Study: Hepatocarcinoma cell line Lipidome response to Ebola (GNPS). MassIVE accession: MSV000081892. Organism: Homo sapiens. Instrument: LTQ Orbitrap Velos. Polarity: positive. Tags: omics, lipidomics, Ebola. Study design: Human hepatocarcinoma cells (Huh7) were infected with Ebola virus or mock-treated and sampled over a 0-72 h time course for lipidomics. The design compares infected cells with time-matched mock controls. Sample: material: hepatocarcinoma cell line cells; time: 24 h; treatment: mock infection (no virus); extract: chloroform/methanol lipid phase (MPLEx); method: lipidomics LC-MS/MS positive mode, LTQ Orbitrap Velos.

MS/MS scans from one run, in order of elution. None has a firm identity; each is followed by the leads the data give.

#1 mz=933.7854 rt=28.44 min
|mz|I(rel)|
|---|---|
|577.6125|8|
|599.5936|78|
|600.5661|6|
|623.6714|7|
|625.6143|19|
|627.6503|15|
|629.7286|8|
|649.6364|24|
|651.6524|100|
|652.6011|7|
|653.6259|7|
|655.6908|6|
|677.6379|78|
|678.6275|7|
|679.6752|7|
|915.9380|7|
Ion formula probably C59H106NaO6+. This scan alone may not settle the call.

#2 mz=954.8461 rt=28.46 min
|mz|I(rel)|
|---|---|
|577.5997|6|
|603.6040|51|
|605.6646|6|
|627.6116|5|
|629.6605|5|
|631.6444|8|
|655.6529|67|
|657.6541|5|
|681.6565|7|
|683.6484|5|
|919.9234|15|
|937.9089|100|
Ion formula probably C61H112NO6+. This scan alone may not settle the call.

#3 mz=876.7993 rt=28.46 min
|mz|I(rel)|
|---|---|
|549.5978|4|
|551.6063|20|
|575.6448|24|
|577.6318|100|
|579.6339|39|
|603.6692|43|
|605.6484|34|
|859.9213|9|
Ion formula probably C55H106NO6+.

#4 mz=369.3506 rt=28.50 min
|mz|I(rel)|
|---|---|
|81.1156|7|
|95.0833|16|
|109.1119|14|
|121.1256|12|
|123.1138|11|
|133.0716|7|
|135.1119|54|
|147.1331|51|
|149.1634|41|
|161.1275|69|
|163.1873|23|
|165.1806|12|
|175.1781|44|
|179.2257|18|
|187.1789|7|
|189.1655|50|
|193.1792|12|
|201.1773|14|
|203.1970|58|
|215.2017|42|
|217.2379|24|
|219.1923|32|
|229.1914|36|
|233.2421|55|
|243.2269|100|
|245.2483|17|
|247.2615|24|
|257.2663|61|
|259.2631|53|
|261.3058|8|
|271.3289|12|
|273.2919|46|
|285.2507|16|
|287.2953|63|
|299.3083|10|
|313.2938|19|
Ion formula C27H45+; adduct and structure open. This scan alone may not settle the call. Some main peaks are unassigned, so the spectrum may be mixed.

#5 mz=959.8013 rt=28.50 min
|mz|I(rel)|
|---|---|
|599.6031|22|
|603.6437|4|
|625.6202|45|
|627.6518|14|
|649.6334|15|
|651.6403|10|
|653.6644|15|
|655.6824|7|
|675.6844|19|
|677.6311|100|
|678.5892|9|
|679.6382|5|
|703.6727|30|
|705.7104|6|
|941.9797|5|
Ion formula C61H108NaO6+; adduct and structure open. This ion alone may not settle the call.

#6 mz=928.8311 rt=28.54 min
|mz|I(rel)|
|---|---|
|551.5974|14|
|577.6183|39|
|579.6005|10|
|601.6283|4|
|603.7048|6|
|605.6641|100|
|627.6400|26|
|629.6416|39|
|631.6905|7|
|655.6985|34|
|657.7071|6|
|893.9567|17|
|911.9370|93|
Ion formula probably C59H110NO6+.

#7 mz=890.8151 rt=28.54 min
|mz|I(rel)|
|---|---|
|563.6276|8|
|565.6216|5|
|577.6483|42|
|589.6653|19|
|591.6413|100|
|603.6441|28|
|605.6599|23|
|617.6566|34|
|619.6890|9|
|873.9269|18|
Ion formula probably C56H108NO6+.

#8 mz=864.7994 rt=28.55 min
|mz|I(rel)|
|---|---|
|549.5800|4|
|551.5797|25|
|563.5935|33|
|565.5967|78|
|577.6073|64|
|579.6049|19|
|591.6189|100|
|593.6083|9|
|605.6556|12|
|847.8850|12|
Ion formula probably C54H106NO6+. This scan alone may not settle the call.

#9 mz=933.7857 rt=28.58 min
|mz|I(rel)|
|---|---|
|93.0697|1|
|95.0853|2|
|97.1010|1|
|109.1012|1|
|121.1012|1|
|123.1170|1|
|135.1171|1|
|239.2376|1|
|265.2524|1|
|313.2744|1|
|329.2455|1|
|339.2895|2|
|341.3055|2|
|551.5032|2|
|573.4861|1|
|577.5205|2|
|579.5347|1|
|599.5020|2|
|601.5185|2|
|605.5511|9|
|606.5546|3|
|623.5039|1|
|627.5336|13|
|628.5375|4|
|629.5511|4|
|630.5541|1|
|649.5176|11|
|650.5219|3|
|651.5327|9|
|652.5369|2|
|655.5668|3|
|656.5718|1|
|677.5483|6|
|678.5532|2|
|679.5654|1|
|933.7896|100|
Ion formula probably C59H106NaO6+.
Peaks:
  93.0697: C7H9+
  95.0853: C7H11+
  97.1010: C7H13+
  109.1012: C8H13+
  121.1012: C9H13+
  123.1170: C9H15+
  135.1171: C10H15+
  239.2376: C16H31O+
  265.2524: C18H33O+
  313.2744: C19H37O3+
  329.2455: C20H34NaO2+
  339.2895: C21H39O3+
  341.3055: C21H41O3+
  551.5032: C35H67O4+
  577.5205: C37H69O4+
  579.5347: C37H71O4+
  605.5511: C39H73O4+
  623.5039: C41H67O4+
  629.5511: C41H73O4+
  649.5176: C41H70NaO4+
  655.5668: C43H75O4+
  677.5483: C43H74NaO4+
  933.7896: C59H106NaO6+ precursor

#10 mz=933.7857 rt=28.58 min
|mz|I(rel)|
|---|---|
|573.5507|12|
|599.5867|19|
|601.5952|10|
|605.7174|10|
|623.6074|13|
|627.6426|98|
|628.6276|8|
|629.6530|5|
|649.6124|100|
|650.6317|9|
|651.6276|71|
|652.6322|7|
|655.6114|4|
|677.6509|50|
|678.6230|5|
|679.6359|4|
C59H106NaO6+; most likely C59H106O6 as [M+Na]+. No structure assigned. Class: Glycerolipids. This scan alone may not settle the call.
Peaks:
  651.6276: C42H83O4+
  679.6359: C45H84NaO2+

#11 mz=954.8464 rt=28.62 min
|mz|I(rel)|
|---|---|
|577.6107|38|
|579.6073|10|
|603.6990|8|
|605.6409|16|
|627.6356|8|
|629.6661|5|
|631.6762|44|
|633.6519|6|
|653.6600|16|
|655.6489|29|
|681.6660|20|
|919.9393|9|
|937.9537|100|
Ion formula probably C61H112NO6+.

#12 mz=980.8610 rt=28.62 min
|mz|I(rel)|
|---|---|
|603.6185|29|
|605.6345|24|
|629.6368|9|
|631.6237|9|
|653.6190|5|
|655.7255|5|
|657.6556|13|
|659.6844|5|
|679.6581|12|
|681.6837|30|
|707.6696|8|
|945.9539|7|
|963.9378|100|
Ion formula probably C63H114NO6+.

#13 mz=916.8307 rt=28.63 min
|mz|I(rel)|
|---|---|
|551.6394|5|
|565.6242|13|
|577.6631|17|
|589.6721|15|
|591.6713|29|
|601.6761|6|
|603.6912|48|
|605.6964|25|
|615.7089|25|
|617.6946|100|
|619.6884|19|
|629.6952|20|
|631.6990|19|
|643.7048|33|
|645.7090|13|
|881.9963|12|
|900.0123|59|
Ion formula probably C58H110NO6+.

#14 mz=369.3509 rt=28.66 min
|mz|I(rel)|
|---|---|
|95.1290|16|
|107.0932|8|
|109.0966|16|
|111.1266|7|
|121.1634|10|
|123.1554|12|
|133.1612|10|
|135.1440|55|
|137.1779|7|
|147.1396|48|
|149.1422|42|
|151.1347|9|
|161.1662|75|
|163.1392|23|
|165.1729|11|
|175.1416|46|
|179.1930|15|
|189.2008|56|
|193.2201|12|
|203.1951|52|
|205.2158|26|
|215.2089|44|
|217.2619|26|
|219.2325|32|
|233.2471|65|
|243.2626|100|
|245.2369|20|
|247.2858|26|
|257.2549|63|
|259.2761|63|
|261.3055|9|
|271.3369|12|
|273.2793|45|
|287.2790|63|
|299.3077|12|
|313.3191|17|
Ion formula C27H45+; adduct and structure open. This scan alone may not settle the call. Some main peaks are unassigned, so the spectrum may be mixed.

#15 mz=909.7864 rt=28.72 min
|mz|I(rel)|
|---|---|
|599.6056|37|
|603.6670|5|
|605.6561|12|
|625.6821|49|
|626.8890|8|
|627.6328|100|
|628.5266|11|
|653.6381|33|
Ion formula C57H106NaO6+; adduct and structure open. This scan alone may not settle the call.
